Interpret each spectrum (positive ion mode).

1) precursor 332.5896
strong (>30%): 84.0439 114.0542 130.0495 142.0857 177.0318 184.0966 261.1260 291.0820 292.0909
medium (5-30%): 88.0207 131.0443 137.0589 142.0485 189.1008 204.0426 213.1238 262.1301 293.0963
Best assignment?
Low-mass fragments fit 130.0495 C5H8NO3+, 114.0542 C5H8NO2+, 84.0439 C4H6NO+. It comes off at 45 s.

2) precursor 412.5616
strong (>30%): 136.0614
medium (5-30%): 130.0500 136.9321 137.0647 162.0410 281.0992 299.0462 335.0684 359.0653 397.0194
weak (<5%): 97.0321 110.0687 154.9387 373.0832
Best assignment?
Low-mass fragments fit 136.0614 C5H6N5+, 130.0500 C5H8NO3+. It comes off at 141 s.

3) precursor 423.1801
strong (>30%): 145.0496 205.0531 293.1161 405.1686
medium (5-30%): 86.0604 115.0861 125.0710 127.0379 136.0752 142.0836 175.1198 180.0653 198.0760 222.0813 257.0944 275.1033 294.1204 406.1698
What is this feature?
Precursor loses H2O to 405.1686. Low-mass fragments fit 136.0752 C8H10NO+, 125.0710 C6H9N2O+, 115.0861 C5H11N2O+, 86.0604 C4H8NO+. It comes off at 166 s.

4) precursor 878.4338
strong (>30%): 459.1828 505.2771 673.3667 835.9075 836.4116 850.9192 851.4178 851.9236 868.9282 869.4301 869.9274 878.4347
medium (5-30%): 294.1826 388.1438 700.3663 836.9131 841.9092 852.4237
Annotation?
Precursor loses HCN to 851.4178. It comes off at 191 s.

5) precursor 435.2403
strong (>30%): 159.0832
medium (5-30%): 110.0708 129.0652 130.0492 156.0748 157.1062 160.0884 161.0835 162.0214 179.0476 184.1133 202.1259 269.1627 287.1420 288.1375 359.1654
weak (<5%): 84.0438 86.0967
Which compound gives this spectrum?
Low-mass fragments fit 130.0492 C5H8NO3+, 129.0652 C5H9N2O2+, 110.0708 C5H8N3+. It comes off at 203 s.

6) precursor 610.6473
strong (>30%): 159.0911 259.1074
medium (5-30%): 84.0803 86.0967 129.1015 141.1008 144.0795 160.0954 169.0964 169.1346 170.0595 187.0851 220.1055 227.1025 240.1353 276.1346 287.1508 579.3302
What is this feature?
Low-mass fragments fit 169.0964 C8H13N2O2+, 159.0911 C10H11N2+, 129.1015 C6H13N2O+, 86.0967 C5H12N+, 84.0803 C5H10N+. It comes off at 225 s.

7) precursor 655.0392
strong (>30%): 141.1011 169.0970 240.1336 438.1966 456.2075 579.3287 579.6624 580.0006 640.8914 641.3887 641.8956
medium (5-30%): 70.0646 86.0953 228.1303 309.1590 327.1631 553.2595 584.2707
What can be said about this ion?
Low-mass fragments fit 169.0970 C8H13N2O2+, 70.0646 C4H8N+. It comes off at 227 s.

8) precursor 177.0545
strong (>30%): 149.0224 [C8H5O3+ loss of C2H4]
medium (5-30%): 121.0294 122.0316 150.0278
weak (<5%): 125.0200
Which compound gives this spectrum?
Tentative composition C10H9O3+. This spectrum alone may not be enough to confirm it. (p = 0.83). It comes off at 315 s.
Ranked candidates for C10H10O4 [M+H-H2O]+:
- 0.43 Monoethyl phthalate, CCOC(=O)c1ccccc1C(=O)O
- 0.57 something else

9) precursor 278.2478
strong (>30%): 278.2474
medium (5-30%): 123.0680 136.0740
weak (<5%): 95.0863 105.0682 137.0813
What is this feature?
Tentative composition C18H32NO+. It comes off at 361 s.

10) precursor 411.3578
strong (>30%): 333.3267 [C22H41N2+ loss of C2H6O3] 411.3584 [C24H47N2O3+ precursor]
medium (5-30%): 334.3325 363.3374 375.3360 [C24H43N2O+ loss of 2 H2O] 393.3479 [C24H45N2O2+ loss of H2O] 394.3486
weak (<5%): 319.3138 347.3402 [C23H43N2+ loss of CH2O2 + H2O] 349.3218 364.3358 376.3396 395.3558 409.2249
Which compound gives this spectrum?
Tentative composition C24H47N2O3+. (p = 0.80). It comes off at 399 s.

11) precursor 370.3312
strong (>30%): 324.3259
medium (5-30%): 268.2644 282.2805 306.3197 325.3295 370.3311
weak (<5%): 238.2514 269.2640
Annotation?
Formula candidates: C22H44NO3+ (44% of fragment height). Top candidate: [M+H]+ of C22H43NO3. It comes off at 415 s.

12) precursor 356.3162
strong (>30%): 310.3102 [C20H40NO+ loss of CH2O2]
medium (5-30%): 282.3128 311.3148 312.2710 339.2204
What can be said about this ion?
Likely formula C21H41NO3 ([M+H]+, ion C21H42NO3+). Likely class: Carboxylic acids and derivatives. (p = 0.74). It comes off at 424 s.

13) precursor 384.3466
strong (>30%): 338.3402 [C22H44NO+ loss of CH2O2]
medium (5-30%): 270.2772 320.3337 339.3439
weak (<5%): 86.0960 97.1028 269.2704 271.2856 282.2764 296.2937 310.3387 321.3393 339.2220 355.2142 384.3433 [C23H46NO3+ precursor]
What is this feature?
Likely formula C23H45NO3 ([M+H]+, ion C23H46NO3+). Likely class: Carboxylic acids and derivatives. (p = 0.72). It comes off at 433 s.
Ranked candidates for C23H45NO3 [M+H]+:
- 0.10 4-hydroxy-1-octadecylpyrrolidine-2-carboxylic acid, CCCCCCCCCCCCCCCCCCN1CC(O)CC1C(=O)O
- 0.90 something else

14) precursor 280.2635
strong (>30%): 81.0695 [C6H9+] 83.0856 [C6H11+] 95.0847 [C7H11+] 109.1009 [C8H13+] 119.0857 [C9H11+] 121.1000 [C9H13+] 133.0999 [C10H13+] 147.1154 [C11H15+]
medium (5-30%): 91.0539 [C7H7+] 93.0700 [C7H9+] 97.1013 [C7H13+] 105.0704 [C8H9+] 107.0845 [C8H11+] 114.0900 [C6H12NO+] 123.1157 [C9H15+] 135.1165 [C10H15+] 161.1318 245.2276
Identity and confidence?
Tentatively the lipid FA 18:2 amide (C18H33NO, [M+H]+). (p = 0.65). It comes off at 451 s.

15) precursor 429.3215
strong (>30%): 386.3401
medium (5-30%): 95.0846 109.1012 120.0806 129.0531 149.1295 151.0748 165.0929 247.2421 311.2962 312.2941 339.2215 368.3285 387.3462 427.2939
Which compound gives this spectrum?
Low-mass fragments fit 120.0806 C8H10N+, 109.1012 C8H13+, 95.0846 C7H11+. It comes off at 466 s.

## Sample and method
Organism or sample type: Mus musculus
Acquired on: impact
Preparation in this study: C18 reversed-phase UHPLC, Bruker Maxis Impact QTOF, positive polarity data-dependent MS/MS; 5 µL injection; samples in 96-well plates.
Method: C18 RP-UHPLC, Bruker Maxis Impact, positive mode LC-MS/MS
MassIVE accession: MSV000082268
